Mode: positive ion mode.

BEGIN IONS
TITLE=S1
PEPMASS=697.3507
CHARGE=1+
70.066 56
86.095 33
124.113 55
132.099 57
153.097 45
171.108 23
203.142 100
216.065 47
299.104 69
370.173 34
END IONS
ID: Fragments with one fitting formula: 124.113 C8H14N+, 86.095 C5H12N+, 70.066 C4H8N+. Elutes at 1512 s.

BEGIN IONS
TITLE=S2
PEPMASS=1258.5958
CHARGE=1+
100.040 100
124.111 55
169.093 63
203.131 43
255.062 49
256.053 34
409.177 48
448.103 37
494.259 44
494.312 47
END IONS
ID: Fragments with one fitting formula: 100.040 C4H6NO2+. Elutes at 1509 s.

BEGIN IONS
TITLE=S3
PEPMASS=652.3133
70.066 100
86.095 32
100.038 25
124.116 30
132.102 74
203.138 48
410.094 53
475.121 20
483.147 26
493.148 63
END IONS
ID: Fragments with one fitting formula: 86.095 C5H12N+, 70.066 C4H8N+. Elutes at 1497 s.

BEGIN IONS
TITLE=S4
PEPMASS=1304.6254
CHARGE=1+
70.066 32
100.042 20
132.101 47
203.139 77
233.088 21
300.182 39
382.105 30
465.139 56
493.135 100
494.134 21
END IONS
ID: Fragments with one fitting formula: 70.066 C4H8N+. Elutes at 1514 s.

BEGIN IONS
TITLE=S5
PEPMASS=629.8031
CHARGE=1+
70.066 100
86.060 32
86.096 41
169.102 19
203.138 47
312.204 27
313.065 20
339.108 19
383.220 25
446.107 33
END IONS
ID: Fragments with one fitting formula: 86.096 C5H12N+, 86.060 C4H8NO+, 70.066 C4H8N+. Elutes at 1505 s.

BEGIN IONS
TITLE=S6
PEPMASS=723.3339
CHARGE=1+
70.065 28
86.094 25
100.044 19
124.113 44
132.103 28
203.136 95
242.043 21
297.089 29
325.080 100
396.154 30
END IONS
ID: Fragments with one fitting formula: 124.113 C8H14N+, 70.065 C4H8N+. Elutes at 1513 s.

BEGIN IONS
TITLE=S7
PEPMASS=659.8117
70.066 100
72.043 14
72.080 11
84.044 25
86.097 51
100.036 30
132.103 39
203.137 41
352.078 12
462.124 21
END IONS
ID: Fragments with one fitting formula: 86.097 C5H12N+, 72.080 C4H10N+, 72.043 C3H6NO+, 70.066 C4H8N+. Elutes at 1493 s.

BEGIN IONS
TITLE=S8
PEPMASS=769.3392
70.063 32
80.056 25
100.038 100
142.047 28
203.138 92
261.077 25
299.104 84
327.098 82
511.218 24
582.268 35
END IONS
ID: Fragments with one fitting formula: 70.063 C4H8N+. Elutes at 1509 s.

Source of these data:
Organism or sample type: Nocardia sp.
Instrument: 6530A Q-TOF LC/MS
Strain: CC216A
Latitude and longitude as deposited: 26.59 N, 102.03 W
Dataset: Mexican Actinobacterial Isolates
Keywords: Streptomyces, Nocardia, Natural products
Repository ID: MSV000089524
